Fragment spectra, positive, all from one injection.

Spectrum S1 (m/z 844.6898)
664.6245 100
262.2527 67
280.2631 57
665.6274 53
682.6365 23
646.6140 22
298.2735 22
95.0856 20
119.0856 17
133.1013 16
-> Mass differences fit C6H10O5 to 682.6365, C6H12O6 to 664.6245. Main product ions: 664.6245 C42H82NO4+, 262.2527 C18H32N+. A weak lead: HexCer 42:1;O4, C48H93NO10, [M+H]+. Confidence 0.61. Elutes at 342 s.

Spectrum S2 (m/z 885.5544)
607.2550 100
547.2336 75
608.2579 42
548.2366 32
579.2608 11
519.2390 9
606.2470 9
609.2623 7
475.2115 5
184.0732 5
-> Peaks explained: 607.2550 C35H35N4O6+, 579.2608 C34H35N4O5+, 547.2336 C33H31N4O4+, 519.2390 C32H31N4O3+. C55H73N4O6+; most likely C55H72N4O6 as [M+H]+. No structure assigned. Confidence 0.89. Elutes at 332 s.
Ranked candidates for C55H72N4O6 [M+H]+: 0.30 C=CC1=C(C)C2=NC1=CC1=NC(=C(CC)C1=CO)C=c1[nH]c3c(c1C)C(=O)C(C(=O)OC)C=3C1=NC(=C2)C(C)C1CCC(=O)OCC=C(C)CCCC(C)CCCC(C)CCCC(C)C | 0.07 C=CC1=C(C)C2=NC1=CC1=NC(=CC3=NC4=C(C5=NC(=C2)C(C)C5CCC(=O)OCC=C(C)CCCC(C)CCCC(C)CCCC(C)C)C(O)(C(=O)OC)C(=O)C4=C3C)C(CC)=C1C | 0.04 C=CC1=C2C=C3N=C(C=c4[nH]c5c(c4C)C(=O)C(C(=O)OC)C=5C4=NC(=CC(=N2)C1=CO)C(C)C4CCC(=O)OCC=C(C)CCCC(C)CCCC(C)CCCC(C)C)C(CC)=C3C | 0.59 none of these

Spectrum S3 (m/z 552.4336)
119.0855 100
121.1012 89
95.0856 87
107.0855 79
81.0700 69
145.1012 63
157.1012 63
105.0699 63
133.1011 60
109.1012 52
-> Small ions: 119.0855 C9H11+, 107.0855 C8H11+, 95.0856 C7H11+. Elutes at 344 s.

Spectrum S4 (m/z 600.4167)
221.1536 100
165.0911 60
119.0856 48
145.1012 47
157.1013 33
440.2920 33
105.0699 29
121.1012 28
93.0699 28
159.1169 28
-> Tentative composition C40H55O4+. What was isolated is the M+1 isotope of that ion. Confidence 0.70. Elutes at 351 s.

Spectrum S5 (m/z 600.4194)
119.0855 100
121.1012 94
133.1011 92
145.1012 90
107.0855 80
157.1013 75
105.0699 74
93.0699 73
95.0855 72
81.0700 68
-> Small ions: 145.1012 C11H13+, 133.1011 C10H13+, 119.0855 C9H11+. Elutes at 333 s.

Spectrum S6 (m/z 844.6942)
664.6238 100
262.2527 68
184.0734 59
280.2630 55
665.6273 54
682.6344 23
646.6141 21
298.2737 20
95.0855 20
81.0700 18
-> Small ions: 95.0855 C7H11+, 81.0700 C6H9+. Elutes at 336 s.

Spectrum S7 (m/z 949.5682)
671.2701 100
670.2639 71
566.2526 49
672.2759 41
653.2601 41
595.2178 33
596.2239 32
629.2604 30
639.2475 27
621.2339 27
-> Unassigned. Elutes at 349 s.

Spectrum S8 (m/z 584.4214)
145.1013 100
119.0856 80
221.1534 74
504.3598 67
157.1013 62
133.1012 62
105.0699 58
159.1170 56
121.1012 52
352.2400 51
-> Small ions: 157.1013 C12H13+, 145.1013 C11H13+, 119.0856 C9H11+. Elutes at 351 s.

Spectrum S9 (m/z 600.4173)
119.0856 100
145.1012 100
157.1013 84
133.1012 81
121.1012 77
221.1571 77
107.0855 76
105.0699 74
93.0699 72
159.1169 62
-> Small ions: 157.1013 C12H13+, 145.1012 C11H13+, 119.0856 C9H11+. Elutes at 338 s.

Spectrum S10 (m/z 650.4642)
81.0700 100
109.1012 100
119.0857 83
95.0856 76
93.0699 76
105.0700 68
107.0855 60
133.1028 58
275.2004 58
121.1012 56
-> Peaks explained: 119.0857 C9H11+, 109.1012 C8H13+, 81.0700 C6H9+. Tentative composition C37H64NO8+. Confidence 0.81. Elutes at 343 s.

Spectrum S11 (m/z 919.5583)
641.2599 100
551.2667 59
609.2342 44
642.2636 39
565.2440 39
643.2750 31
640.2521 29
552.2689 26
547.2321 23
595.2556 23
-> Main product ions: 643.2750 C35H39N4O8+, 641.2599 C35H37N4O8+, 609.2342 C34H33N4O7+, 565.2440 C33H33N4O5+. Tentative composition C55H75N4O8+. Confidence 0.59. Elutes at 361 s.

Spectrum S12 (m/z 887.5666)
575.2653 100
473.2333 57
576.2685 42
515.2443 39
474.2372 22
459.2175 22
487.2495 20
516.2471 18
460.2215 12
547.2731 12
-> Assigned ions: 575.2653 C35H35N4O4+, 547.2731 C34H35N4O3+, 460.2215 C27H30N3O4+. Tentative composition C55H75N4O6+. Confidence 0.68. Elutes at 358 s.

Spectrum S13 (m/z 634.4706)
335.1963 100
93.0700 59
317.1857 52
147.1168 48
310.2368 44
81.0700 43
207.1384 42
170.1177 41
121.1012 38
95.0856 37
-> Small ions: 147.1168 C11H15+, 93.0700 C7H9+, 81.0700 C6H9+. Elutes at 357 s.

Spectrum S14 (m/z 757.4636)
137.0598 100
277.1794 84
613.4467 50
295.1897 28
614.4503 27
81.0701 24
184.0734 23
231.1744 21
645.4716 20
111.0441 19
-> Small ions: 81.0701 C6H9+. Elutes at 338 s.

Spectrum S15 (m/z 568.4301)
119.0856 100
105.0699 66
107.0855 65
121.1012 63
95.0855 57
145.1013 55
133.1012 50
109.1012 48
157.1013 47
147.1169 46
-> Small ions: 119.0856 C9H11+, 107.0855 C8H11+, 105.0699 C8H9+. Tentative formulas, best first: C31H58N3O6+ 0.11. Elutes at 340 s.

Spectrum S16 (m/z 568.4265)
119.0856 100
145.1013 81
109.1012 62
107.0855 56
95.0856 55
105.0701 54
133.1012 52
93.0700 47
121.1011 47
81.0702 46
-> Tentative composition C40H55O2+. What was isolated is the M+1 isotope of that ion. Confidence 0.59. Elutes at 356 s.

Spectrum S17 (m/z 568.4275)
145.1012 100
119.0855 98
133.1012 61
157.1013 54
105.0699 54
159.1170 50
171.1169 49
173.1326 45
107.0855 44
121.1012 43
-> Small ions: 145.1012 C11H13+, 133.1012 C10H13+, 119.0855 C9H11+. Tentative formulas, best first: C36H59NO2P+ 0.10. Elutes at 361 s.

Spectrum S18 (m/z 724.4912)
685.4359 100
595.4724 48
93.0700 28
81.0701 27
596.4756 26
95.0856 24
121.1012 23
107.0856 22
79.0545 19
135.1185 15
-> Tentative composition C38H72NNaO8P+. This ion alone may not settle the call. Confidence 0.65. Elutes at 357 s.

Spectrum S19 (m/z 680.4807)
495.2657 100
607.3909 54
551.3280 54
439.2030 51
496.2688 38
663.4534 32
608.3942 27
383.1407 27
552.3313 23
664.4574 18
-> Mass differences fit NH3 to 663.4534. Assigned ions: 607.3909 C38H56O4P+, 551.3280 C34H48O4P+, 495.2657 C30H40O4P+. [M+NH4]+ of C42H63O4P, probably Tris(2,4-di-tert-butylphenyl)phosphate, CC(C)(C)c1ccc(OP(=O)(Oc2ccc(C(C)(C)C)cc2C(C)(C)C)Oc2ccc(C(C)(C)C)cc2C(C)(C)C)c(C(C)(C)C)c1. Confidence 0.86. Elutes at 358 s.
Ranked candidates for C42H63O4P [M+NH4]+: 0.86 Tris(2,4-di-tert-butylphenyl)phosphate, CC(C)(C)c1ccc(OP(=O)(Oc2ccc(C(C)(C)C)cc2C(C)(C)C)Oc2ccc(C(C)(C)C)cc2C(C)(C)C)c(C(C)(C)C)c1 | 0.14 none of these

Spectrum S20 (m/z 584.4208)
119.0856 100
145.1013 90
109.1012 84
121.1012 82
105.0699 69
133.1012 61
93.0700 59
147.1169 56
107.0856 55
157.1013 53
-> Small ions: 145.1013 C11H13+, 119.0856 C9H11+, 109.1012 C8H13+. Elutes at 357 s.

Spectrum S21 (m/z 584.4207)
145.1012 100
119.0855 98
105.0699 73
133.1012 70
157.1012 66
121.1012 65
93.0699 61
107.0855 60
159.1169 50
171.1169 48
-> Small ions: 145.1012 C11H13+, 119.0855 C9H11+, 105.0699 C8H9+. Elutes at 346 s.

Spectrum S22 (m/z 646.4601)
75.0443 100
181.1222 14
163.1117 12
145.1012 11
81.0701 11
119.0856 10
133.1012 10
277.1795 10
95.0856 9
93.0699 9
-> Small ions: 145.1012 C11H13+, 81.0701 C6H9+, 75.0443 C3H7O2+. Elutes at 339 s.

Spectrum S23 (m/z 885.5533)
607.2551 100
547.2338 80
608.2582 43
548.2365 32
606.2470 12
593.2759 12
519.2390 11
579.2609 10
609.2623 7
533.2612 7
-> Fragment formulas: 607.2551 C35H35N4O6+, 593.2759 C35H37N4O5+, 579.2609 C34H35N4O5+, 547.2338 C33H31N4O4+, 519.2390 C32H31N4O3+. C55H73N4O6+; most likely C55H72N4O6 as [M+H]+. No structure assigned. Class: Tetrapyrroles and derivatives. Confidence 0.87. Elutes at 344 s.
Ranked candidates for C55H72N4O6 [M+H]+: 0.30 C=CC1=C(C)C2=NC1=CC1=NC(=C(CC)C1=CO)C=c1[nH]c3c(c1C)C(=O)C(C(=O)OC)C=3C1=NC(=C2)C(C)C1CCC(=O)OCC=C(C)CCCC(C)CCCC(C)CCCC(C)C | 0.07 C=CC1=C(C)C2=NC1=CC1=NC(=CC3=NC4=C(C5=NC(=C2)C(C)C5CCC(=O)OCC=C(C)CCCC(C)CCCC(C)CCCC(C)C)C(O)(C(=O)OC)C(=O)C4=C3C)C(CC)=C1C | 0.04 C=CC1=C2C=C3N=C(C=c4[nH]c5c(c4C)C(=O)C(C(=O)OC)C=5C4=NC(=CC(=N2)C1=CO)C(C)C4CCC(=O)OCC=C(C)CCCC(C)CCCC(C)CCCC(C)C)C(CC)=C3C | 0.59 none of these

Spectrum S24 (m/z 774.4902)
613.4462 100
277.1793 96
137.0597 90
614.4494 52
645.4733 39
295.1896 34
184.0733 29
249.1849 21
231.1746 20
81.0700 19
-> Small ions: 81.0700 C6H9+. Elutes at 343 s.

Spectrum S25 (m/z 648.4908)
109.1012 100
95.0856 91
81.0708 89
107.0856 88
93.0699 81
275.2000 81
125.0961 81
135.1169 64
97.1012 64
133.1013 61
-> Small ions: 109.1012 C8H13+, 95.0856 C7H11+, 81.0708 C6H9+. Elutes at 353 s.

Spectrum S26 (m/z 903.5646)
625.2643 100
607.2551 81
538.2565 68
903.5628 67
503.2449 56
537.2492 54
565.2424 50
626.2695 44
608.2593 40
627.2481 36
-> Tentative composition C55H75N4O7+. A better scan would help confirm this. Confidence 0.73. Elutes at 347 s.
Ranked candidates for C55H74N4O7 [M+H]+: 0.07 C=Cc1c(C)c2cc3nc(c4c5nc(cc6[nH]c(cc1[nH]2)c(C)c6CC)C(C)=C5C(=O)OC4(O)C(=O)OC)C(CCC(=O)OCC=C(C)CCCC(C)CCCC(C)CCCC(C)C)C3C | 0.04 CCC1=C(C)C2=NC1=CC1=C(C)C3=C(O)C(O)(C(=O)OC)C(=C4NC(=CC5=NC(=C2)C(C(C)=O)=C5C)C(C)C4CCC(=O)OCC=C(C)CCCC(C)CCCC(C)CCCC(C)C)C3=N1 | 0.89 none of these

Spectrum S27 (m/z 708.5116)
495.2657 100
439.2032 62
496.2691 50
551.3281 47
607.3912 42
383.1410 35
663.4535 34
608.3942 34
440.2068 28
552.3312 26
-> Mass differences fit C2H7N to 663.4535. Tentative formulas, best first: C37H76NO7P2+ 0.09. Elutes at 349 s.

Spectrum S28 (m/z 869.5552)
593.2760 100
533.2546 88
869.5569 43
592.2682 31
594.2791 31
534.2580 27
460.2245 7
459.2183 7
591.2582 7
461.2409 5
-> Tentative composition C55H73N4O5+. This ion alone may not settle the call. Confidence 0.68. Elutes at 353 s.

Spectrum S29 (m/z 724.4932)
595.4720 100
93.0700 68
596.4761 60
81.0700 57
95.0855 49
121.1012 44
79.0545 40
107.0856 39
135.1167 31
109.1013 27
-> Fragments: 93.0700 C7H9+, 81.0700 C6H9+. Tentative composition C40H71NO8P+. Confidence 0.86. Elutes at 362 s.

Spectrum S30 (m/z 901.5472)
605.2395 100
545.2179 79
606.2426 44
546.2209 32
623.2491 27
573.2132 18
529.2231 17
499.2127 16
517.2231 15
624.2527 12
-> C55H73N4O7+; most likely C55H72N4O7 as [M+H]+. No structure assigned. A better scan would help confirm this. Confidence 0.83. Elutes at 364 s.
Ranked candidates for C55H72N4O7 [M+H]+: 0.20 C=Cc1c(C)c2cc3nc(c4c5[nH]c(cc6nc(cc1[nH]2)C(C=O)=C6CC)c(C)c5C(=O)C4(O)C(=O)OC)C(CCC(=O)OCC=C(C)CCCC(C)CCCC(C)CCCC(C)C)C3C | 0.80 none of these

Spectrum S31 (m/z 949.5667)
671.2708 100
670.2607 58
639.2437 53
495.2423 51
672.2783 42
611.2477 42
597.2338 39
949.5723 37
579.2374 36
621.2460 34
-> Not annotated. Elutes at 363 s.

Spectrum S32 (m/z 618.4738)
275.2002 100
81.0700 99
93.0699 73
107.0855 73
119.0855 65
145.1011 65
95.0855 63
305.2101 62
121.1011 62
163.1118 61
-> Tentative formulas, best first: C37H64NO6+ 0.63. Top candidate: [M+NH4]+ of C37H60O6. If C37H64NO6+: peaks explained: 275.2002 C18H27O2+, 81.0700 C6H9+. Elutes at 361 s.

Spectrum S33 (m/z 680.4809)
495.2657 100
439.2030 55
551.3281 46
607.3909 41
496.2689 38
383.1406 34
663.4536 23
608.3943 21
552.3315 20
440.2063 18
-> Mass differences fit NH3 to 663.4536. Fragment formulas: 495.2657 C30H40O4P+, 439.2030 C26H32O4P+. [M+NH4]+ of C42H63O4P, probably Tris(2,4-di-tert-butylphenyl)phosphate, CC(C)(C)c1ccc(OP(=O)(Oc2ccc(C(C)(C)C)cc2C(C)(C)C)Oc2ccc(C(C)(C)C)cc2C(C)(C)C)c(C(C)(C)C)c1. Confidence 0.86. Elutes at 352 s.
Ranked candidates for C42H63O4P [M+NH4]+: 0.86 Tris(2,4-di-tert-butylphenyl)phosphate, CC(C)(C)c1ccc(OP(=O)(Oc2ccc(C(C)(C)C)cc2C(C)(C)C)Oc2ccc(C(C)(C)C)cc2C(C)(C)C)c(C(C)(C)C)c1 | 0.14 none of these

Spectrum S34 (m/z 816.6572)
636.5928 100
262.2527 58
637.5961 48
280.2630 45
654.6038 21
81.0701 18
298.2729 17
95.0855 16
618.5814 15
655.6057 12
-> Mass differences fit C6H10O5 to 654.6038, C6H12O6 to 636.5928. Fragments: 654.6038 C40H80NO5+, 636.5928 C40H78NO4+, 298.2729 C18H36NO2+, 280.2630 C18H34NO+, 262.2527 C18H32N+, 81.0701 C6H9+. C46H90NO10+; most likely C46H89NO10 as [M+H]+. No structure assigned. Confidence 0.85. Elutes at 357 s.

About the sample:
Organism: Zea mays
Instrument: Q-Exactive
Preparation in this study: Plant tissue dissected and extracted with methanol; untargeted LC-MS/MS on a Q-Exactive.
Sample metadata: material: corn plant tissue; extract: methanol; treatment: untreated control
Study: Corn-Bacillus Interaction V
Keywords: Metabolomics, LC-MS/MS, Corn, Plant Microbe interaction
